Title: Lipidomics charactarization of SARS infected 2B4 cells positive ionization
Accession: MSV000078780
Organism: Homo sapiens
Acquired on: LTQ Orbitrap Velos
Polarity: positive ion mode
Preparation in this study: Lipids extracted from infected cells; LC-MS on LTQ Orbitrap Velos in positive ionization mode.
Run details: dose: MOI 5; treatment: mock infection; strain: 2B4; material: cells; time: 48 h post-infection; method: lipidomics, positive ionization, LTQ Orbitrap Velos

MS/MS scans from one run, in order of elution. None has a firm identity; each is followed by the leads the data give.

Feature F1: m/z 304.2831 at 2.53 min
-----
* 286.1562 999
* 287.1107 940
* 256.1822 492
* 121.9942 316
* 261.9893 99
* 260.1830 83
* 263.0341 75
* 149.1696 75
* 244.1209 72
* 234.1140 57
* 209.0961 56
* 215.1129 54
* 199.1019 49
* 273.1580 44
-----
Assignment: Composition C17H38NO3+; not identified further. A better scan would help confirm this. Much of the strong signal is not assigned to this ion.

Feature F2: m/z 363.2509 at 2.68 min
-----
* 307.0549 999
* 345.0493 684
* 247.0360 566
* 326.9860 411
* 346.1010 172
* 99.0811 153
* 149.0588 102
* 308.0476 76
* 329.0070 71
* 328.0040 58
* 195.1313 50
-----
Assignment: Tentative composition C22H35O4+. Much of the strong signal is not assigned to this ion.

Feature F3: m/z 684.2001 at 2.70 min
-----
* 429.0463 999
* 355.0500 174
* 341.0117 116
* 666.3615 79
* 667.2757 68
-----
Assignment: Likely siloxane background ion. A better scan would help confirm this. Confidence 0.93.

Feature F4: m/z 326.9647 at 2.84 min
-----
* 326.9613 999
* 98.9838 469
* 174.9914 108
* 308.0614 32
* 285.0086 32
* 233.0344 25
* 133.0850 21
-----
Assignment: Formula: undetermined. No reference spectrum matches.

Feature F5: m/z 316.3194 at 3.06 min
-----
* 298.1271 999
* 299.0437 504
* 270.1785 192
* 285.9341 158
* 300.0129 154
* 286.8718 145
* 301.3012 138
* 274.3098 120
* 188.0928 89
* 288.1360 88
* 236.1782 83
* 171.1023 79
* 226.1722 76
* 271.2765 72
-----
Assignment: Tentative composition C19H42NO2+. Much of the strong signal is not assigned to this ion.

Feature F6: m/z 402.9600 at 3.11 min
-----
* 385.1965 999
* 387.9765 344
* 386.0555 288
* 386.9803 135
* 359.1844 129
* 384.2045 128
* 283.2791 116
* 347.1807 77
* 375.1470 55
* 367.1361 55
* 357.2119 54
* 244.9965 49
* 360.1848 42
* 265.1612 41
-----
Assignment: Likely inorganic or metal-containing ion. A better scan would help confirm this. Confidence 0.69.

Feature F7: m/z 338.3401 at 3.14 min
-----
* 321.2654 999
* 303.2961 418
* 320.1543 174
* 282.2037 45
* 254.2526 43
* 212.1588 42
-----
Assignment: Composition C22H44NO+; not identified further. A better scan would help confirm this. Much of the strong signal is not assigned to this ion.

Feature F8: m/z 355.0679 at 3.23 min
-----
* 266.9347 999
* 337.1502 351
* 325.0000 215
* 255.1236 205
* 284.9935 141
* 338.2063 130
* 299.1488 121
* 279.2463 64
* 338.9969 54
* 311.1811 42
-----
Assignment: Likely siloxane background ion. A better scan would help confirm this. Confidence 0.93.

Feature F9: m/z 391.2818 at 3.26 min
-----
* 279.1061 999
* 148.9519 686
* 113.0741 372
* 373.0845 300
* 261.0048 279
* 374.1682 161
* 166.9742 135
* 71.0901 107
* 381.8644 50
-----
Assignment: Tentative composition C24H39O4+. A better scan would help confirm this. Much of the strong signal is not assigned to this ion.

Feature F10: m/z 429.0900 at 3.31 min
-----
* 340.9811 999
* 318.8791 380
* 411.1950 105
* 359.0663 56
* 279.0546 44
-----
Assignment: Likely inorganic or metal-containing ion. Confidence 0.80.

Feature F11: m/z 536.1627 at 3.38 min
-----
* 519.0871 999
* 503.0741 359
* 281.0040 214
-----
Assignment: Likely siloxane background ion. A better scan would help confirm this. Confidence 0.93.

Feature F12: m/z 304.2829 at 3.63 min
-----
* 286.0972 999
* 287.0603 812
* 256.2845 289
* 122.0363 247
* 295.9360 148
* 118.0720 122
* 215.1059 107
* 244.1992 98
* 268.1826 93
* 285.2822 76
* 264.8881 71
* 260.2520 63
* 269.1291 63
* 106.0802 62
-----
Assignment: Composition C17H38NO3+; not identified further. A better scan would help confirm this. Much of the strong signal is not assigned to this ion.

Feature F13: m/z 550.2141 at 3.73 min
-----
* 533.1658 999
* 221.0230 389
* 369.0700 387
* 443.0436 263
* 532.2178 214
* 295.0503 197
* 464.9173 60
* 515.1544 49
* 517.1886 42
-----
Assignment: Likely siloxane background ion. A better scan would help confirm this. Confidence 0.93.

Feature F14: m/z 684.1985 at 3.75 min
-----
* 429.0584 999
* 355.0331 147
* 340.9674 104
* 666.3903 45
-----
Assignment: Likely siloxane background ion. A better scan would help confirm this. Confidence 0.93.

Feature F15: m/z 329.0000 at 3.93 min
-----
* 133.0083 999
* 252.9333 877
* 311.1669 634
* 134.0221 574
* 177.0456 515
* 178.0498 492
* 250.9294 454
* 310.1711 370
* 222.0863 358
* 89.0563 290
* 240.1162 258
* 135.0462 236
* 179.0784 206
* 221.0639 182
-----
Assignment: Tentative composition C10H14KN2O4S2+. A better scan would help confirm this. Much of the strong signal is not assigned to this ion.

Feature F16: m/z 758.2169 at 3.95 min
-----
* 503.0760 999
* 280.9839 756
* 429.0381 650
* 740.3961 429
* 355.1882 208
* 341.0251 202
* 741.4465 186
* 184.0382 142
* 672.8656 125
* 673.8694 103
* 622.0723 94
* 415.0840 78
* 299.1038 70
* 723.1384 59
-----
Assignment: Likely siloxane background ion. A better scan would help confirm this. Confidence 0.93.

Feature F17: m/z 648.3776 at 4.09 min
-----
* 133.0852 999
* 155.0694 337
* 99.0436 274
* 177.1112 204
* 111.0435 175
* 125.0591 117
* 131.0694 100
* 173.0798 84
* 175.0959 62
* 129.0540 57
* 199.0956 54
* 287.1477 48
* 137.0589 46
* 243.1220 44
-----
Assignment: Likely formula C28H54O15 ([M+NH4]+, ion C28H58NO15+). Confidence 0.77.
Annotated peaks: 287.1477 C14H23O6+; 243.1220 C12H19O5+; 199.0956 C10H15O4+; 177.1112 C8H17O4+; 175.0959 C8H15O4+; 173.0798 C8H13O4+; 155.0694 C8H11O3+; 137.0589 C8H9O2+; 133.0852 C6H13O3+; 131.0694 C6H11O3+; 129.0540 C6H9O3+; 125.0591 C7H9O2+; 111.0435 C6H7O2+; 99.0436 C5H7O2+

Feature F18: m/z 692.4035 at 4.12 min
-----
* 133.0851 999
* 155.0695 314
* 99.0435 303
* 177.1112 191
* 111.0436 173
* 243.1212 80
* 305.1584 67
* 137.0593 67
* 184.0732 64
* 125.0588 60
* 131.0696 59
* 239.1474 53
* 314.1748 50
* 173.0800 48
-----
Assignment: Tentative composition C30H62NO16+. Confidence 0.52.
Annotated peaks: 314.1748 C19H24NO3+; 305.1584 C14H25O7+; 243.1212 C12H19O5+; 239.1474 C10H23O6+; 177.1112 C8H17O4+; 173.0800 C8H13O4+; 155.0695 C8H11O3+; 137.0593 C8H9O2+; 133.0851 C6H13O3+; 131.0696 C6H11O3+; 125.0588 C7H9O2+; 111.0436 C6H7O2+; 99.0435 C5H7O2+

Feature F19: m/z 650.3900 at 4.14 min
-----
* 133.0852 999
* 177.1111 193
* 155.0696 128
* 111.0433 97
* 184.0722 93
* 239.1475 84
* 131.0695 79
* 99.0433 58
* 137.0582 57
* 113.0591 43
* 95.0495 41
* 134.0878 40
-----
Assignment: By mass alone: 155.0696 C8H11O3+, 133.0852 C6H13O3+, 131.0695 C6H11O3+. Often a marker: 133.0852 (polyethylene glycol unit); isomers are possible. Formula: undetermined. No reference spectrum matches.

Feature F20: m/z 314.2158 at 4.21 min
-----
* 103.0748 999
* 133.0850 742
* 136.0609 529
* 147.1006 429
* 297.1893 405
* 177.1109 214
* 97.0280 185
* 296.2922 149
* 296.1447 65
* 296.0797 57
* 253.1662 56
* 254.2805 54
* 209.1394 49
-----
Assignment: [M+NH4]+ of C13H28O7; best candidate, uncertain: hexaethylene glycol monomethyl ether, COCCOCCOCCOCCOCCOCCO. Confidence 0.65.
Annotated peaks: 297.1893 C13H29O7+ loss of NH3; 147.1006 C7H15O3+; 133.0850 C6H13O3+; 103.0748 C5H11O2+; 97.0280 C5H5O2+
Chance of each structure for C13H28O7 [M+NH4]+: hexaethylene glycol monomethyl ether, COCCOCCOCCOCCOCCOCCO 0.65; none of these 0.35

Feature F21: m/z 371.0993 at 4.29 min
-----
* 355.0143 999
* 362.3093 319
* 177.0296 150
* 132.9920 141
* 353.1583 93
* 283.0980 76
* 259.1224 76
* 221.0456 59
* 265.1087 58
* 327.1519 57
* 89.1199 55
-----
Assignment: Likely siloxane background ion. A better scan would help confirm this. Confidence 0.93.

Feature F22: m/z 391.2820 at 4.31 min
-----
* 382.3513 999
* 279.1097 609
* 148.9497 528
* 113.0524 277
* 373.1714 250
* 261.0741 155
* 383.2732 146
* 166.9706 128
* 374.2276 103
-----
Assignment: Tentative composition C24H39O4+. A better scan would help confirm this. Much of the strong signal is not assigned to this ion.

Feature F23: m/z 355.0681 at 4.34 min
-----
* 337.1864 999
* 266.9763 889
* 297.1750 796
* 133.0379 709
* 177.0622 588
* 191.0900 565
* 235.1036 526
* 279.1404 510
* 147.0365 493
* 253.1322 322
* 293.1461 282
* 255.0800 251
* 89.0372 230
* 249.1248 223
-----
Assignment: Likely siloxane background ion. A better scan would help confirm this. Confidence 0.93.

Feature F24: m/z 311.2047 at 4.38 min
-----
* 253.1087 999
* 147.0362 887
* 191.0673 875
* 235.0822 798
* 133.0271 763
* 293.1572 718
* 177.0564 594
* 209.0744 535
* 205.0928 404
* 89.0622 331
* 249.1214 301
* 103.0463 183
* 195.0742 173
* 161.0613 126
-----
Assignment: Tentative composition C14H31O7+. A better scan would help confirm this. Much of the strong signal is not assigned to this ion.

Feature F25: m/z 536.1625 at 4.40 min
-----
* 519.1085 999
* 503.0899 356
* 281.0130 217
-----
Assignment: Likely siloxane background ion. A better scan would help confirm this. Confidence 0.93.

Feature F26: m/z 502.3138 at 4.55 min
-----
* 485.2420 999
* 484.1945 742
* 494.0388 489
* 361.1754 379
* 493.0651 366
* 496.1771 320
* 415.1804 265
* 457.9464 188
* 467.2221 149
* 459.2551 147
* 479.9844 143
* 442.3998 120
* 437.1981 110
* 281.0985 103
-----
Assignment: Tentative composition C29H44NO6+. A better scan would help confirm this. Much of the strong signal is not assigned to this ion.

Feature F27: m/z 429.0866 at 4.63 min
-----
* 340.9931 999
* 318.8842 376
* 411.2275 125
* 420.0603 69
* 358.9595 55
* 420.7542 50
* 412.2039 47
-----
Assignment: Likely siloxane background ion. A better scan would help confirm this. Confidence 0.93.

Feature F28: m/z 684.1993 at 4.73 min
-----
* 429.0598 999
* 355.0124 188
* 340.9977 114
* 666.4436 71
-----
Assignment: Likely siloxane background ion. A better scan would help confirm this. Confidence 0.93.

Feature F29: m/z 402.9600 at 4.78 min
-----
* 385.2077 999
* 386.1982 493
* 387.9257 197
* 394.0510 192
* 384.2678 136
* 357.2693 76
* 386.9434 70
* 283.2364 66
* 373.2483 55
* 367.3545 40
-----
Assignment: Likely inorganic or metal-containing ion. A better scan would help confirm this. Confidence 0.66.
